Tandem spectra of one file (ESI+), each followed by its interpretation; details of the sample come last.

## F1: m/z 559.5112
67.0505(4), 205.0560(1), 302.2415(1) (C18H33NNaO+), 515.4789(5) (C33H64NaO2+), 556.1313(1), 556.5064(1), 559.5179(100) (C34H68N2NaO2+ (precursor))
Assignment: [M+Na]+ of C34H68N2O2; a weak lead is N-[2-(hexadecanoylamino)ethyl]hexadecanamide, CCCCCCCCCCCCCCCC(=O)NCCNC(=O)CCCCCCCCCCCCCCC or something close to it. Likely class: Fatty Acyls. Another ion of the same compound would help confirm this. (p = 0.58). Retention time: 3.9 min.

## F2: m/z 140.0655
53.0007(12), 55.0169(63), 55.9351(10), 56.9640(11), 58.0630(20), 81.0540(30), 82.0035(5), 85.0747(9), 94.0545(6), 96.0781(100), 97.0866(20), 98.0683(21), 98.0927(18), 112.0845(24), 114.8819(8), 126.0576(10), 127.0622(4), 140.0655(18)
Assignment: Likely inorganic or metal-containing ion. A better scan would help confirm this. (p = 0.50). Retention time: 4.0 min.

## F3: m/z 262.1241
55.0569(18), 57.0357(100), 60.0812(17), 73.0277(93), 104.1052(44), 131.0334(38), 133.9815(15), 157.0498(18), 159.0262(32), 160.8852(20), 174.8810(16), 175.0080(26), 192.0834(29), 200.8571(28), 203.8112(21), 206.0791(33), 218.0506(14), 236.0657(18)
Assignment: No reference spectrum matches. No confident formula. Fragments with one fitting formula: 104.1052 C5H14NO+, 60.0812 C3H10N+. Retention time: 4.0 min.

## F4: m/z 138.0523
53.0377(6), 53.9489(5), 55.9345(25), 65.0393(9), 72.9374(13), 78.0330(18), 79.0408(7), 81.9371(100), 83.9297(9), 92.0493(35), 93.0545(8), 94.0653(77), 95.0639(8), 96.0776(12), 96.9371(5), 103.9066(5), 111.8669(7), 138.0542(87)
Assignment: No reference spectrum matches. No confident formula. Fragments with one fitting formula: 65.0393 C5H5+. Retention time: 4.1 min.

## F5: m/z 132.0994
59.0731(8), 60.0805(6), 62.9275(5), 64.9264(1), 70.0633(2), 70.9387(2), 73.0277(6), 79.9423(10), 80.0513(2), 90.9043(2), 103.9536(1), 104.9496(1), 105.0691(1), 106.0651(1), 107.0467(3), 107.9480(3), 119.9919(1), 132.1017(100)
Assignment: Ion C6H14NO2+, likely [M+H]+ of C6H13NO2; structure open. Retention time: 4.1 min.

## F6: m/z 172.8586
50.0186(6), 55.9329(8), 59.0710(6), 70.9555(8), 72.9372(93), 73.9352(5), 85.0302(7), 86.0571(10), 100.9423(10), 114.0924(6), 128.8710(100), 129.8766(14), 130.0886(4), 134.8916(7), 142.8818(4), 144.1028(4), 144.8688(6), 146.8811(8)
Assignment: Likely inorganic or metal-containing ion. (p = 0.80). Retention time: 4.1 min.

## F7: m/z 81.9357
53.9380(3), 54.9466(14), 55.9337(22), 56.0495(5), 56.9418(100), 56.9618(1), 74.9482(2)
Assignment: Likely inorganic or metal-containing ion. (p = 0.80). Retention time: 4.2 min.

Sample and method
Source: Antarctic bacteria
Acquired on: Agilent QTOF
Treatment: sodium nitroprusside (SNP)
Medium: R2YE
Data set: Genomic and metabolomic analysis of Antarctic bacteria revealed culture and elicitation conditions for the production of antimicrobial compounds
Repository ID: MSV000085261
